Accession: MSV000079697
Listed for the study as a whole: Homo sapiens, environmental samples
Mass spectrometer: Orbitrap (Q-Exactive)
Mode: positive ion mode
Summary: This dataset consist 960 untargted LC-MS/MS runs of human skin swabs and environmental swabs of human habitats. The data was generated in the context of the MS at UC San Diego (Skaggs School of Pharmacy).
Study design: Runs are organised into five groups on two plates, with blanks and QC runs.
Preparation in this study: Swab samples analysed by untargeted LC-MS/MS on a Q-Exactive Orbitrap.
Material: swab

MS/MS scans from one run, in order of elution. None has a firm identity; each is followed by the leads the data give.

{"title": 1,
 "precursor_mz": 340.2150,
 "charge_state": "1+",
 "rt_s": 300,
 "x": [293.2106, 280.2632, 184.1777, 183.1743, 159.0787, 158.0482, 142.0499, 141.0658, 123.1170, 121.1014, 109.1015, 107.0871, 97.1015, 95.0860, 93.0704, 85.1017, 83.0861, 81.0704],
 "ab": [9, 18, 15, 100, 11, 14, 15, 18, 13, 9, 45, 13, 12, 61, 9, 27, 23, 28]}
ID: Best ion formula, uncertain: C15H34NO5S+. This ion alone may not settle the call. Estimated probability 0.69.
Assigned peaks: m/z 81.0704 C6H9+ | m/z 83.0861 C6H11+ | m/z 85.1017 C6H13+ | m/z 93.0704 C7H9+ | m/z 95.0860 C7H11+ | m/z 97.1015 C7H13+ | m/z 109.1015 C8H13+ | m/z 121.1014 C9H13+ | m/z 123.1170 C9H15+ | m/z 183.1743 C12H23O+ (C3H11NO4S lost)

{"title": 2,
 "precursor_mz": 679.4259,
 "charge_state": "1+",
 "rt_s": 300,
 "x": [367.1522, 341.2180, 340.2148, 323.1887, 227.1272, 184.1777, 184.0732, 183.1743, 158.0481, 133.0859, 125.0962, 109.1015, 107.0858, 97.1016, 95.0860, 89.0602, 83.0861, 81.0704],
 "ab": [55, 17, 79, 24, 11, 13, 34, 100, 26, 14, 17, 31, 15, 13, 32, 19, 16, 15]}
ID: The ion at 340.2148 would be the monomer if this is a proton-bound dimer. By mass alone: 133.0859 C6H13O3+, 125.0962 C8H13O+, 109.1015 C8H13+, 107.0858 C8H11+, 97.1016 C7H13+, 95.0860 C7H11+, 89.0602 C4H9O2+, 83.0861 C6H11+, 81.0704 C6H9+.

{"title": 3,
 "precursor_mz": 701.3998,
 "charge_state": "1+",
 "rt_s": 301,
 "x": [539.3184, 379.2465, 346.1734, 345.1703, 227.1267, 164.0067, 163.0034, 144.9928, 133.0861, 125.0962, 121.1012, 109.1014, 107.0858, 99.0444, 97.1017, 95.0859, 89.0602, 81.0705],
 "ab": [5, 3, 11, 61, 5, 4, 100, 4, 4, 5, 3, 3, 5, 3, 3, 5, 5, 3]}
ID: Candidate ion formulas, none certain: C38H57N2O10+ (score 0.11, explains 92%). By mass alone: 89.0602 C4H9O2+.

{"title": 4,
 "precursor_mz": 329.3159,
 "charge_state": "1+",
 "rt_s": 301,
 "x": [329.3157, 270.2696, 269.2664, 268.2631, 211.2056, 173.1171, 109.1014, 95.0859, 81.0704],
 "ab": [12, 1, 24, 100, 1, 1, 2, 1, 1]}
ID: Likely N,N-dimethyl-3-(tetradecanoylamino)propan-1-amine oxide, CCCCCCCCCCCCCC(=O)NCCC[N+](C)(C)[O-] or a close isomer (C19H40N2O2, [M+H]+). Estimated probability 0.72.
Assigned peaks: m/z 268.2631 C17H34NO+ (C2H7NO lost) | m/z 329.3157 precursor
Chance of each structure for C19H40N2O2 [M+H]+: N,N-dimethyl-3-(tetradecanoylamino)propan-1-amine oxide, CCCCCCCCCCCCCC(=O)NCCC[N+](C)(C)[O-] (72%) | other (28%)

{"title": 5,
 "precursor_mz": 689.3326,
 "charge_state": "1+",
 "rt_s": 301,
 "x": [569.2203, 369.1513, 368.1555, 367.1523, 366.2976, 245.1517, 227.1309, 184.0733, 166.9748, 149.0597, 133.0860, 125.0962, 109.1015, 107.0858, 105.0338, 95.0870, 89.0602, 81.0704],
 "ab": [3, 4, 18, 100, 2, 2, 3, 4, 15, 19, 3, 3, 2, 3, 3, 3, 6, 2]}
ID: Best ion formula, uncertain: C40H49O10+. This ion alone may not settle the call.

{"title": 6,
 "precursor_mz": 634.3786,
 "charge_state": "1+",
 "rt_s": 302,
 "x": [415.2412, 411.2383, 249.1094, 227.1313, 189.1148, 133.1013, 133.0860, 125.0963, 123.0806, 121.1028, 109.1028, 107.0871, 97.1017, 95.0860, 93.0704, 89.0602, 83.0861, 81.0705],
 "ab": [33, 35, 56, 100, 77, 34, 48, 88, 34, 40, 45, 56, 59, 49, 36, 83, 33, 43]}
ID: Best ion formula, uncertain: C31H56NO12+. Estimated probability 0.67.
Assigned peaks: m/z 81.0705 C6H9+ | m/z 83.0861 C6H11+ | m/z 89.0602 C4H9O2+ | m/z 93.0704 C7H9+ | m/z 95.0860 C7H11+ | m/z 97.1017 C7H13+ | m/z 123.0806 C8H11O+ | m/z 125.0963 C8H13O+ | m/z 133.0860 C6H13O3+ | m/z 133.1013 C10H13+ | m/z 189.1148 C12H15NO+• | m/z 227.1313 C15H17NO+• | m/z 411.2383 C22H35O7+

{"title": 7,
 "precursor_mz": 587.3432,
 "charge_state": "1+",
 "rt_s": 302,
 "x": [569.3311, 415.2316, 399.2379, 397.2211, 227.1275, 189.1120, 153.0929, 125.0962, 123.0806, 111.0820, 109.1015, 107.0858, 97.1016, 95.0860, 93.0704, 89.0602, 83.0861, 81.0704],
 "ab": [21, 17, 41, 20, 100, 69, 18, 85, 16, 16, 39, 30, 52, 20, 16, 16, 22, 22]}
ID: Best ion formula, uncertain: C30H51O11+.
Assigned peaks: m/z 81.0704 C6H9+ | m/z 83.0861 C6H11+ | m/z 89.0602 C4H9O2+ | m/z 93.0704 C7H9+ | m/z 95.0860 C7H11+ | m/z 97.1016 C7H13+ | m/z 107.0858 C8H11+ | m/z 109.1015 C8H13+ | m/z 123.0806 C8H11O+ | m/z 125.0962 C8H13O+ | m/z 189.1120 C9H17O4+ | m/z 227.1275 C12H19O4+ | m/z 397.2211 C21H33O7+ (C9H18O4 lost) | m/z 399.2379 C21H35O7+ (C9H16O4 lost) | m/z 415.2316 C21H35O8+ (C9H16O3 lost) | m/z 569.3311 C30H49O10+ (H2O lost)

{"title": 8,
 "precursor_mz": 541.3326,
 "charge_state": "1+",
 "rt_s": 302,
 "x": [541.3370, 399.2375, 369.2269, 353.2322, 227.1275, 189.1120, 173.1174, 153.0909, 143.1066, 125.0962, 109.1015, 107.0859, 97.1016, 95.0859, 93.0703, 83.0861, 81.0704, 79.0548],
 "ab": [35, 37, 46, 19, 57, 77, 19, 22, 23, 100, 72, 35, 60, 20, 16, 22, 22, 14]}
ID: Candidate ion formulas, none certain: C24H49N2O11+ (score 0.76, explains 90%); C27H50NaO9+ (score 0.17, explains 100%). If C24H49N2O11+: main product ions: 399.2375 C21H35O7+, 227.1275 C12H19O4+, 189.1120 C9H17O4+, 173.1174 C9H17O3+, 153.0909 C9H13O2+, 143.1066 C8H15O2+, 125.0962 C8H13O+, 109.1015 C8H13+, 107.0859 C8H11+, 97.1016 C7H13+, 95.0859 C7H11+, 93.0703 C7H9+, 83.0861 C6H11+, 81.0704 C6H9+, 79.0548 C6H7+.

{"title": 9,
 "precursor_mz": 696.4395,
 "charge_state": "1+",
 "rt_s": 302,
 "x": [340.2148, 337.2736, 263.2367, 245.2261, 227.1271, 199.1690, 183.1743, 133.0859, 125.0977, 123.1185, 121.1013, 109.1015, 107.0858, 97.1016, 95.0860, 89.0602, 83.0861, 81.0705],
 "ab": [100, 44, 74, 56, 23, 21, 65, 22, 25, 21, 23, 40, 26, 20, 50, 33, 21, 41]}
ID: By mass alone: 121.1013 C9H13+, 109.1015 C8H13+, 107.0858 C8H11+, 97.1016 C7H13+, 95.0860 C7H11+, 89.0602 C4H9O2+, 83.0861 C6H11+, 81.0705 C6H9+.

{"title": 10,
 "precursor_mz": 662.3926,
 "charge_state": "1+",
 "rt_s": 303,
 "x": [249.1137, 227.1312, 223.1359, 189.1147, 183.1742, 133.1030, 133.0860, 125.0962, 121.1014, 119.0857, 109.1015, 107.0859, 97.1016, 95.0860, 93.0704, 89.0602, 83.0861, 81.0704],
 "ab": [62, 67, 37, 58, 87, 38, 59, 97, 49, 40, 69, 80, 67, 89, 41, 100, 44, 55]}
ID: Candidate ion formulas, none certain: C29H60NO15+ (score 0.27, explains 92%); C33H60NO10S+ (score 0.10, explains 92%). By mass alone: 133.0860 C6H13O3+, 125.0962 C8H13O+, 121.1014 C9H13+, 119.0857 C9H11+, 109.1015 C8H13+, 107.0859 C8H11+, 97.1016 C7H13+, 95.0860 C7H11+, 93.0704 C7H9+, 89.0602 C4H9O2+, 83.0861 C6H11+, 81.0704 C6H9+.

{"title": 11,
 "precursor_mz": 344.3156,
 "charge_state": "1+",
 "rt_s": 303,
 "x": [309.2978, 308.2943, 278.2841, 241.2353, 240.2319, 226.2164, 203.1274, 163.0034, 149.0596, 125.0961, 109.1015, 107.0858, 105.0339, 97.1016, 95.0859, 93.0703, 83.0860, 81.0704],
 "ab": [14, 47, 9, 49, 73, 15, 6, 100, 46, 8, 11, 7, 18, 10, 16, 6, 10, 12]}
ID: Likely formula C20H41NO3 ([M+H]+, ion C20H42NO3+).

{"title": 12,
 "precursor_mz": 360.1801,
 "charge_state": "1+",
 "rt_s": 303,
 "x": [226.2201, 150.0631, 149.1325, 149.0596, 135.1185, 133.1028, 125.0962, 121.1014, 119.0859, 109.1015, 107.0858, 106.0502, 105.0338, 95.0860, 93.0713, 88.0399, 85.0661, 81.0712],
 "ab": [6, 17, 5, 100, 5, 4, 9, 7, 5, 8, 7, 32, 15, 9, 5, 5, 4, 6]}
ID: Best ion formula, uncertain: C20H26NO5+. A better scan would help confirm this. Estimated probability 0.74.
Assigned peaks: m/z 95.0860 C7H11+ | m/z 105.0338 C7H5O+ | m/z 107.0858 C8H11+ | m/z 109.1015 C8H13+ | m/z 119.0859 C9H11+ | m/z 121.1014 C9H13+ | m/z 125.0962 C8H13O+ | m/z 149.0596 C9H9O2+ | m/z 149.1325 C11H17+

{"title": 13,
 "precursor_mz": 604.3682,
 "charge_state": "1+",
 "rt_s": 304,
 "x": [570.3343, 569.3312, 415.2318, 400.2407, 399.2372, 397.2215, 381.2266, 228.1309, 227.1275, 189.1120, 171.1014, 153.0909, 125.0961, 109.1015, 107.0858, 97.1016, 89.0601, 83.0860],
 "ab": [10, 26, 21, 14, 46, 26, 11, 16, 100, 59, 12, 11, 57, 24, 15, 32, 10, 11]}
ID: Best ion formula, uncertain: C30H54NO11+.
Assigned peaks: m/z 83.0860 C6H11+ | m/z 89.0601 C4H9O2+ | m/z 97.1016 C7H13+ | m/z 107.0858 C8H11+ | m/z 109.1015 C8H13+ | m/z 125.0961 C8H13O+ | m/z 153.0909 C9H13O2+ | m/z 171.1014 C9H15O3+ | m/z 189.1120 C9H17O4+ | m/z 227.1275 C12H19O4+ | m/z 381.2266 C21H33O6+ | m/z 397.2215 C21H33O7+ | m/z 399.2372 C21H35O7+ | m/z 415.2318 C21H35O8+ (C9H19NO3 lost) | m/z 569.3312 C30H49O10+ (H2O + NH3 lost)

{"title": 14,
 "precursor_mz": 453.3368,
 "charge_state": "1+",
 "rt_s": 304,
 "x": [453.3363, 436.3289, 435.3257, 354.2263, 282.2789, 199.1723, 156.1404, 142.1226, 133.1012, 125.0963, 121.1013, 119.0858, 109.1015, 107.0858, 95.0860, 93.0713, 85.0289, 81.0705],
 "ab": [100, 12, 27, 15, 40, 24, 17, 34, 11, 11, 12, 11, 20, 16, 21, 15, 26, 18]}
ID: Ion formula C30H45O3+; adduct and structure open. Estimated probability 0.95.
Assigned peaks: m/z 81.0705 C6H9+ | m/z 85.0289 C4H5O2+ | m/z 95.0860 C7H11+ | m/z 107.0858 C8H11+ | m/z 109.1015 C8H13+ | m/z 119.0858 C9H11+ | m/z 121.1013 C9H13+ | m/z 125.0963 C8H13O+ | m/z 133.1012 C10H13+ | m/z 435.3257 C30H43O2+ (H2O lost) | m/z 453.3363 precursor

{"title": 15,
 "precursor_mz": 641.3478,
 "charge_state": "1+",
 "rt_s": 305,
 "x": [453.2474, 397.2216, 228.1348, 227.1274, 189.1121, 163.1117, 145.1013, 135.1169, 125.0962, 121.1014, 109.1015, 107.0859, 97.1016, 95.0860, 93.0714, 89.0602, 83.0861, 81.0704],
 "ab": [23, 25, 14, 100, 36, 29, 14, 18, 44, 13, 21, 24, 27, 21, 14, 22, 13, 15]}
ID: By mass alone: 145.1013 C11H13+, 135.1169 C10H15+, 125.0962 C8H13O+, 121.1014 C9H13+, 109.1015 C8H13+, 107.0859 C8H11+, 97.1016 C7H13+, 95.0860 C7H11+, 89.0602 C4H9O2+, 83.0861 C6H11+, 81.0704 C6H9+.
